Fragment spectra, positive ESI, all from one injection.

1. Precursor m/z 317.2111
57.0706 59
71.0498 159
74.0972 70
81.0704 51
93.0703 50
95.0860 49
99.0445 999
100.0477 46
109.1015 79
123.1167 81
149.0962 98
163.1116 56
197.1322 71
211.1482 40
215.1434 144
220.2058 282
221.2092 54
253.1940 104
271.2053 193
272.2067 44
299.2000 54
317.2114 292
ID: Likely formula C20H28O3 ([M+H]+, ion C20H29O3+). Confidence 0.85. RT 8.9 min.
Structure candidates, most likely first: CC(C)(O)c1ccc2c(c1)CCC1C(C)(C(=O)O)CCCC21C as [M+H]+: 44% | CC(C)C1(O)C=C2C(=O)CC3C(C)(C(=O)O)CCCC3(C)C2CC1 as [M+H-H2O]+: 9% | 12-Hydroxydehydroabietic Acid, CC(C)c1cc2c(cc1O)C1(C)CCCC(C)(C(=O)O)C1CC2 as [M+H]+: 5% | C=CC1(C)C=C2C(=O)CC3C(C)(C(=O)O)CCCC3(C)C2CC1 as [M+H]+: 4% | something else: 38%
Peaks: 57.0706: C4H9+ | 71.0498: C4H7O+ | 81.0704: C6H9+ | 93.0703: C7H9+ | 95.0860: C7H11+ | 99.0445: C5H7O2+ | 109.1015: C8H13+ | 123.1167: C9H15+ loss of C11H14O3 | 149.0962: C10H13O+ loss of C10H16O2 | 163.1116: C11H15O+ loss of C9H14O2 | 197.1322: C15H17+ loss of C5H12O3 | 211.1482: C16H19+ loss of C4H10O3 | 215.1434: C15H19O+ loss of C5H10O2 | 317.2114: C20H29O3+ precursor

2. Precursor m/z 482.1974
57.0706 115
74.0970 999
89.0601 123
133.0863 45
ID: Candidate ion formulas, none certain: C18H32N3O12+, score 0.69. If right, neutral C18H31N3O12, [M+H]+. Assuming C18H32N3O12+: peaks explained: 133.0863 C6H13O3+, 89.0601 C4H9O2+, 74.0970 C4H12N+, 57.0706 C4H9+. RT 8.9 min.

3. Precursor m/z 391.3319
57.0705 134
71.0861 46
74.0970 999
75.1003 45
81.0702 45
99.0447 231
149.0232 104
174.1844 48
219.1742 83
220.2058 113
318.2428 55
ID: Candidate ion formulas, none certain: C24H43N2O2+, score 0.53. If right, neutral C24H42N2O2, [M+H]+. Assuming C24H43N2O2+: peaks explained: 318.2428 C20H32NO2+, 220.2058 C15H26N+, 219.1742 C15H23O+, 99.0447 C5H7O2+, 81.0702 C6H9+, 74.0970 C4H12N+, 71.0861 C5H11+, 57.0705 C4H9+. RT 8.9 min.

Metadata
Source given for the study: environmental samples
Mass spectrometer: Q Exactive HF
Preparation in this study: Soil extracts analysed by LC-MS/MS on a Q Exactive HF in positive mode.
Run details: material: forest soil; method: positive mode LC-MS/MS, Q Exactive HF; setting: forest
Study: Tuebingen Forest Soil Meta-Metabolome
Tags: Soil, Meta-Metabolome
MassIVE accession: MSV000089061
